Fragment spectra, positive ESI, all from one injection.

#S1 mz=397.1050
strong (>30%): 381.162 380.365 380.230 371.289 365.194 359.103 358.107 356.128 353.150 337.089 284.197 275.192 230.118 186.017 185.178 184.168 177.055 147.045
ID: Tentative composition C20H22KO6+. Retention time: 276 s.

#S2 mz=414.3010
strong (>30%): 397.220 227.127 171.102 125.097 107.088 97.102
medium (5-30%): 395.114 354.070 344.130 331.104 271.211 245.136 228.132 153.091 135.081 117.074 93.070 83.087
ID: Tentative composition C26H40NO3+. Retention time: 277 s.

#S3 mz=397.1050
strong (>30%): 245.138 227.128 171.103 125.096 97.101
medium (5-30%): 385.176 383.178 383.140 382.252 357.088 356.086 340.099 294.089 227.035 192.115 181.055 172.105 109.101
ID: Tentative composition C20H22KO6+. Retention time: 277 s.

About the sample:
Sample origin: Lecanicillium psalliotae
Instrument: Xevo TQ MS
Medium: oats
Strain: H35
Data set: L psaliote H35 pure compared on three substrates
Keywords: Hyperparasite fungi
Repository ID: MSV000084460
